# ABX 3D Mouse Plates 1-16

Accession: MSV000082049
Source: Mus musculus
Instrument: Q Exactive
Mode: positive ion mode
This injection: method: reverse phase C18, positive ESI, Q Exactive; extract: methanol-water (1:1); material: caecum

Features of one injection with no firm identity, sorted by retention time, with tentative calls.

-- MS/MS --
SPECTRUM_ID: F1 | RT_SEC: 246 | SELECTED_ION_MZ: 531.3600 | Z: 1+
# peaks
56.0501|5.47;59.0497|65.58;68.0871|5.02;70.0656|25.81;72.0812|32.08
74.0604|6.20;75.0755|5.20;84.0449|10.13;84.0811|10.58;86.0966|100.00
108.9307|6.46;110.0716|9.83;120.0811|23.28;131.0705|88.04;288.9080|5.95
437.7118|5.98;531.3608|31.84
Small ions: 131.0705 C6H11O3+, 120.0811 C8H10N+, 86.0966 C5H12N+, 84.0811 C5H10N+, 84.0449 C4H6NO+, 72.0812 C4H10N+, 70.0656 C4H8N+, 59.0497 C3H7O+. Commonly read as 120.0811 (phenylalanine immonium), 86.0966 (leucine or isoleucine immonium), 70.0656 (proline immonium), though other structures fit.

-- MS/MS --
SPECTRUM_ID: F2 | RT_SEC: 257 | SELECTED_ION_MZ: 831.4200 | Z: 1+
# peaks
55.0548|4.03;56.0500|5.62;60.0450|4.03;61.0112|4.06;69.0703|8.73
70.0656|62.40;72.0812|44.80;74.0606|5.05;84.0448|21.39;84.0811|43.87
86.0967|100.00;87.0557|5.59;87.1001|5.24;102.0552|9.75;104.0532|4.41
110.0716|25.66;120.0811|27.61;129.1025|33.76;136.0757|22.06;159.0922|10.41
Small ions: 129.1025 C6H13N2O+, 120.0811 C8H10N+, 110.0716 C5H8N3+, 86.0967 C5H12N+, 84.0811 C5H10N+, 84.0448 C4H6NO+, 72.0812 C4H10N+, 70.0656 C4H8N+. Commonly read as 120.0811 (phenylalanine immonium), 110.0716 (histidine immonium), 86.0967 (leucine or isoleucine immonium), though other structures fit.

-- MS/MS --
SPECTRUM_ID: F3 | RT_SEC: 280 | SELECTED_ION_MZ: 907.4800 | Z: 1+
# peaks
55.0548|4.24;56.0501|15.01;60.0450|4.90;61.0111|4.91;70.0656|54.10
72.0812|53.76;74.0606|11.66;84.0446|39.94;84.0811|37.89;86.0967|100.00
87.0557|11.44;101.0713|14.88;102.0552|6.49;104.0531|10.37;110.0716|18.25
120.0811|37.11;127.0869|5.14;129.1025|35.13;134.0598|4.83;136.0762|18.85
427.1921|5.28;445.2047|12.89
Small ions: 136.0762 C8H10NO+, 129.1025 C6H13N2O+, 120.0811 C8H10N+, 86.0967 C5H12N+, 84.0811 C5H10N+, 84.0446 C4H6NO+, 72.0812 C4H10N+, 70.0656 C4H8N+. Commonly read as 136.0762 (tyrosine immonium), 120.0811 (phenylalanine immonium), 84.0811 (lysine or pipecolate immonium), though other structures fit.

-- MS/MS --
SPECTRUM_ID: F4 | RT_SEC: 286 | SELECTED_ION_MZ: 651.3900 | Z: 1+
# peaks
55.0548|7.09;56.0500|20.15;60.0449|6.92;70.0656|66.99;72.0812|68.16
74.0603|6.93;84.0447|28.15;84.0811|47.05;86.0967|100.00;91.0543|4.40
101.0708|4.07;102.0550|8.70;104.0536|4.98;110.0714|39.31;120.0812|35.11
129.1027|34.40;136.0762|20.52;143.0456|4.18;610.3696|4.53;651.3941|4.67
Small ions: 129.1027 C6H13N2O+, 120.0812 C8H10N+, 110.0714 C5H8N3+, 86.0967 C5H12N+, 84.0811 C5H10N+, 84.0447 C4H6NO+, 72.0812 C4H10N+, 70.0656 C4H8N+. Commonly read as 120.0812 (phenylalanine immonium), 110.0714 (histidine immonium), 86.0967 (leucine or isoleucine immonium), though other structures fit.

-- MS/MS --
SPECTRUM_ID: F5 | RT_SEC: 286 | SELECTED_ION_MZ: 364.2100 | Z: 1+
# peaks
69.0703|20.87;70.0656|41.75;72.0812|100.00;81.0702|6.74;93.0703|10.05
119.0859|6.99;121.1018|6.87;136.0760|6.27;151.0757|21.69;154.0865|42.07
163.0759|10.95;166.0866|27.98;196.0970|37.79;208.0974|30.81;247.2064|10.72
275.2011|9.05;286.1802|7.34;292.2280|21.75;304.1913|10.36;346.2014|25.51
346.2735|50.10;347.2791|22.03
Ion C18H31NNaO5+, likely [M+Na]+ of C18H31NO5; structure open. This scan alone may not settle the call.

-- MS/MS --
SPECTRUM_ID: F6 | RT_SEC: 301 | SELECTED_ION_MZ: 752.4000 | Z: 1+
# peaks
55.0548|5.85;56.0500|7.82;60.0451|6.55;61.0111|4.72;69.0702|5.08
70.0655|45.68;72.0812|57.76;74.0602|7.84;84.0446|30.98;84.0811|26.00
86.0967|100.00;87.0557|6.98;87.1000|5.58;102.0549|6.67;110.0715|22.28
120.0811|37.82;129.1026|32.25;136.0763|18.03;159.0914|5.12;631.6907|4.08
Small ions: 129.1026 C6H13N2O+, 120.0811 C8H10N+, 110.0715 C5H8N3+, 86.0967 C5H12N+, 84.0811 C5H10N+, 84.0446 C4H6NO+, 72.0812 C4H10N+, 70.0655 C4H8N+. Commonly read as 120.0811 (phenylalanine immonium), 110.0715 (histidine immonium), 86.0967 (leucine or isoleucine immonium), though other structures fit.

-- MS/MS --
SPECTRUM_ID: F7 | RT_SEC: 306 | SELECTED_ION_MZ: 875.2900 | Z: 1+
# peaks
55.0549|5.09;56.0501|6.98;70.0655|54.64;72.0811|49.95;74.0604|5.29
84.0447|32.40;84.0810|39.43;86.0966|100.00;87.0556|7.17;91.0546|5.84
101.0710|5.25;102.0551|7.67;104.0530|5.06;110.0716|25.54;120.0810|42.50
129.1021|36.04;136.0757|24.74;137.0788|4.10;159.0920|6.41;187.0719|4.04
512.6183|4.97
Small ions: 120.0810 C8H10N+, 110.0716 C5H8N3+, 102.0551 C4H8NO2+, 86.0966 C5H12N+, 84.0810 C5H10N+, 84.0447 C4H6NO+, 72.0811 C4H10N+, 70.0655 C4H8N+. Commonly read as 120.0810 (phenylalanine immonium), 110.0716 (histidine immonium), 86.0966 (leucine or isoleucine immonium), though other structures fit.

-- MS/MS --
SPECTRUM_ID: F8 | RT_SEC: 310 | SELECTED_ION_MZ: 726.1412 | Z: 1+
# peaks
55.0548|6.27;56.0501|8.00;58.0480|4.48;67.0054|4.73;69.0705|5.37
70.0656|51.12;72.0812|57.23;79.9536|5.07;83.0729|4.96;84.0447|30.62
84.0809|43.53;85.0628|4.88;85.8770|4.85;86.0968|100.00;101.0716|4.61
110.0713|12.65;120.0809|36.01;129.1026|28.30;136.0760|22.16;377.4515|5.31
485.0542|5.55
Small ions: 136.0760 C8H10NO+, 129.1026 C6H13N2O+, 120.0809 C8H10N+, 86.0968 C5H12N+, 84.0809 C5H10N+, 84.0447 C4H6NO+, 72.0812 C4H10N+, 70.0656 C4H8N+. Commonly read as 136.0760 (tyrosine immonium), 120.0809 (phenylalanine immonium), 86.0968 (leucine or isoleucine immonium), though other structures fit.

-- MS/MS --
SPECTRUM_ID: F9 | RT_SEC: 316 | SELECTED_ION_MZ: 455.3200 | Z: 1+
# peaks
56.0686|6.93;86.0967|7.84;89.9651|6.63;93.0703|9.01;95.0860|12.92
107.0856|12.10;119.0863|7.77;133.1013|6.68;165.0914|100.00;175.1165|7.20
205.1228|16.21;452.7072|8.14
Small ions: 133.1013 C10H13+, 119.0863 C9H11+, 107.0856 C8H11+, 95.0860 C7H11+, 93.0703 C7H9+, 86.0967 C5H12N+.

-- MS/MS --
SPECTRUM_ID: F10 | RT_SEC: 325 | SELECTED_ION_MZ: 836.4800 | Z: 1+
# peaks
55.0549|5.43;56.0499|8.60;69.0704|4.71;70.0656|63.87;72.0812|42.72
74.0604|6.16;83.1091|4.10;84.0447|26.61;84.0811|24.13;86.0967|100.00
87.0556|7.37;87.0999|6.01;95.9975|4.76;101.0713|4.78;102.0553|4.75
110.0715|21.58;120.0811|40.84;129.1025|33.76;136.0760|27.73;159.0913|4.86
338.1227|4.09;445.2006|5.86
Small ions: 136.0760 C8H10NO+, 129.1025 C6H13N2O+, 120.0811 C8H10N+, 86.0967 C5H12N+, 84.0811 C5H10N+, 84.0447 C4H6NO+, 72.0812 C4H10N+, 70.0656 C4H8N+. Commonly read as 136.0760 (tyrosine immonium), 120.0811 (phenylalanine immonium), 86.0967 (leucine or isoleucine immonium), though other structures fit.

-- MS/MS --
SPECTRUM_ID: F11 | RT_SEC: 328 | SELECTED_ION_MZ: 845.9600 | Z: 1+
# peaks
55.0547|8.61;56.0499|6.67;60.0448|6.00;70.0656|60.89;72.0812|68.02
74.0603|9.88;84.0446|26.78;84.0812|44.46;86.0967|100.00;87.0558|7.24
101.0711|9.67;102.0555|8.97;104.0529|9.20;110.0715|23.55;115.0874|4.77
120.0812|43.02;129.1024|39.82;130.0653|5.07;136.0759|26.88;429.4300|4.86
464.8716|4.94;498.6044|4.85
Small ions: 136.0759 C8H10NO+, 129.1024 C6H13N2O+, 120.0812 C8H10N+, 86.0967 C5H12N+, 84.0812 C5H10N+, 84.0446 C4H6NO+, 72.0812 C4H10N+, 70.0656 C4H8N+. Commonly read as 136.0759 (tyrosine immonium), 120.0812 (phenylalanine immonium), 86.0967 (leucine or isoleucine immonium), though other structures fit.

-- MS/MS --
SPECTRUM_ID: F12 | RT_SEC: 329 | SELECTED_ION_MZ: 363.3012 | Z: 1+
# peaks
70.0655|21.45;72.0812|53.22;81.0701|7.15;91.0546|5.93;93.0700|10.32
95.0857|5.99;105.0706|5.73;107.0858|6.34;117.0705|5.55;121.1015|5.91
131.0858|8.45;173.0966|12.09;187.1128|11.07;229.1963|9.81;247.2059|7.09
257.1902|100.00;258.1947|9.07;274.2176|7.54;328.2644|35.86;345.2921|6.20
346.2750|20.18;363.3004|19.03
Losses from the precursor: NH3 to 346.2750, H2O + NH3 to 328.2644. Assigned ions: 346.2750 C22H36NO2+, 328.2644 C22H34NO+, 187.1128 C13H15O+, 173.0966 C12H13O+, 72.0812 C4H10N+, 70.0655 C4H8N+. Ion formula probably C22H39N2O2+.

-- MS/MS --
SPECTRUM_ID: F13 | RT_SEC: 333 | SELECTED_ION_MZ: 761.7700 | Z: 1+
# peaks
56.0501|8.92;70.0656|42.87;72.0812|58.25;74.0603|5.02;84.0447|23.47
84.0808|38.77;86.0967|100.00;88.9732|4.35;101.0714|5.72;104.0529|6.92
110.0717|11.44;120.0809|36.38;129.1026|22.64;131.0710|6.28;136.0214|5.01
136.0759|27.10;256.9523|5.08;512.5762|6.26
Small ions: 136.0759 C8H10NO+, 129.1026 C6H13N2O+, 120.0809 C8H10N+, 86.0967 C5H12N+, 84.0808 C5H10N+, 84.0447 C4H6NO+, 72.0812 C4H10N+, 70.0656 C4H8N+. Commonly read as 136.0759 (tyrosine immonium), 120.0809 (phenylalanine immonium), 86.0967 (leucine or isoleucine immonium), though other structures fit.

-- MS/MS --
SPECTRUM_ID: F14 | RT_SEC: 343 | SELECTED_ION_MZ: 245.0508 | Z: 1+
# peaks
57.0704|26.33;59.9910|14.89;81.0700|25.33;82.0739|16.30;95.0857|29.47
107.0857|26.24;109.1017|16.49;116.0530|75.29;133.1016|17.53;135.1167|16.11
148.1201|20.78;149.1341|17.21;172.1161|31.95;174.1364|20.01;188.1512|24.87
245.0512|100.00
Not annotated.

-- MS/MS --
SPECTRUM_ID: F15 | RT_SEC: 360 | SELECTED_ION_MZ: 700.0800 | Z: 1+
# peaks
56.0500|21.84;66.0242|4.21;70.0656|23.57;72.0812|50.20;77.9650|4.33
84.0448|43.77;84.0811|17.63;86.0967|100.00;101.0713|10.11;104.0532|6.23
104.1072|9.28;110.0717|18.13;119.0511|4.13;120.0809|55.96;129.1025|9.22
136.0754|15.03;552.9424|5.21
Small ions: 120.0809 C8H10N+, 110.0717 C5H8N3+, 86.0967 C5H12N+, 84.0811 C5H10N+, 84.0448 C4H6NO+, 72.0812 C4H10N+, 70.0656 C4H8N+, 56.0500 C3H6N+. Commonly read as 120.0809 (phenylalanine immonium), 110.0717 (histidine immonium), 86.0967 (leucine or isoleucine immonium), though other structures fit.

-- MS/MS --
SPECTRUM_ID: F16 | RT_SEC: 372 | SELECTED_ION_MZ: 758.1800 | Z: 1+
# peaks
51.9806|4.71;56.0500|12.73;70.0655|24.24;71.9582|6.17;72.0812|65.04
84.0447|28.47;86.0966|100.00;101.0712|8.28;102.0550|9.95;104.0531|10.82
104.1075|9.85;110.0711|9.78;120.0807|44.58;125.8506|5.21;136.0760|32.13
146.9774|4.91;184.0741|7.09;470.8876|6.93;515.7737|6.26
Small ions: 136.0760 C8H10NO+, 120.0807 C8H10N+, 102.0550 C4H8NO2+, 86.0966 C5H12N+, 84.0447 C4H6NO+, 72.0812 C4H10N+, 70.0655 C4H8N+, 56.0500 C3H6N+. Commonly read as 136.0760 (tyrosine immonium), 120.0807 (phenylalanine immonium), 84.0447 (glutamate or glutamine fragment), though other structures fit.

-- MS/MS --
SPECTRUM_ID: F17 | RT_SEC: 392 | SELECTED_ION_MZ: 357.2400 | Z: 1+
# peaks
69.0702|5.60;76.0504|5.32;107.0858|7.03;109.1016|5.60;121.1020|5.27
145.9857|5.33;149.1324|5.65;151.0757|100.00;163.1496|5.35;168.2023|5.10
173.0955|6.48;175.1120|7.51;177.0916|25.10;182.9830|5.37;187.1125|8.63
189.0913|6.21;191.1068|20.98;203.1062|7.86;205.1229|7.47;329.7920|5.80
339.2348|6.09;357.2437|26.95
Small ions: 149.1324 C11H17+, 121.1020 C9H13+, 109.1016 C8H13+, 107.0858 C8H11+, 69.0702 C5H9+. Formula candidates: C21H34NaO3+ (73% of fragment height).

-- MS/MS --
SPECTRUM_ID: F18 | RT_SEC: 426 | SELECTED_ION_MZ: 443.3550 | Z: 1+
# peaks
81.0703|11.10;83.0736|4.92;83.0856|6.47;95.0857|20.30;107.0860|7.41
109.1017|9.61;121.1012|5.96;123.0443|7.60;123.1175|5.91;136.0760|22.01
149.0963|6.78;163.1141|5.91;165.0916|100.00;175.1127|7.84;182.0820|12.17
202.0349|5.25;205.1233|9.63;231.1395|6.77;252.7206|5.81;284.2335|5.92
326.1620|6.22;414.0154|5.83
Ion formula probably C29H47O3+.
Chance of each structure for C29H46O3 [M+H]+: CC(C)=CCCC(C)=CCCC(C)=CCCC(C)(O)CCc1c(C)c(C)c(O)c(O)c1C 0.10; CC(C)=CCCC(C)=CCCC(C)=CCCC(C)(O)CCc1c(C)c(O)c(C)c(C)c1O 0.10; CC(C)=CCCC(C)=CCCC(C)=CCCC(C)(O)CCc1c(C)c(C)c(C)c(O)c1O 0.10; CCC(C)=CCCC(C)=CCCC(C)=CCC(C)(O)CCc1c(C)c(O)c(C)c(C)c1O 0.04; not listed 0.66

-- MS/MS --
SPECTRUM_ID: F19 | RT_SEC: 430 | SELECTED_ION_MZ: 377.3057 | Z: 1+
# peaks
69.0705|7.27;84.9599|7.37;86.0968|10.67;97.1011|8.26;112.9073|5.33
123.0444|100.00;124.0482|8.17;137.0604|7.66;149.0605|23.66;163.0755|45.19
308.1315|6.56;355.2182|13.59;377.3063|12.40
Small ions: 137.0604 C8H9O2+, 123.0444 C7H7O2+, 97.1011 C7H13+, 86.0968 C5H12N+, 69.0705 C5H9+.

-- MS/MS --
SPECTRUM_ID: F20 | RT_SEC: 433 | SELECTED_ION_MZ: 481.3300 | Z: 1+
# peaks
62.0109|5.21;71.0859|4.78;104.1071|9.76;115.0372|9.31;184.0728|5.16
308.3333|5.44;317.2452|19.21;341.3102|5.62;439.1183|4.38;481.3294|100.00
Small ions: 104.1071 C5H14NO+, 71.0859 C5H11+. Commonly read as 104.1071 (choline), though other structures fit.

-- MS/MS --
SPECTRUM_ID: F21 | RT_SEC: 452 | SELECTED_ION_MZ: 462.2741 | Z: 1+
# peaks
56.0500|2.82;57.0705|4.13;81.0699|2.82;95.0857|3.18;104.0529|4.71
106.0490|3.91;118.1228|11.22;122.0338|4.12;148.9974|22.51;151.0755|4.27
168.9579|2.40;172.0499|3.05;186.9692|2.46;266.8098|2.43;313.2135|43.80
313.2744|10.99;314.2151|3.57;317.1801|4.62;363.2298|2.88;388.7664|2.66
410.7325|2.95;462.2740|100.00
Small ions: 118.1228 C6H16NO+, 95.0857 C7H11+, 81.0699 C6H9+, 57.0705 C4H9+, 56.0500 C3H6N+.

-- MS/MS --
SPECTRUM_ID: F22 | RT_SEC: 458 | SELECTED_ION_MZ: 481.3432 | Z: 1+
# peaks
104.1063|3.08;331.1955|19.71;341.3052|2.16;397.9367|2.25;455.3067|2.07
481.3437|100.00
Ion formula probably C25H50N2NaO3S+. Another ion of the same compound would help confirm this.
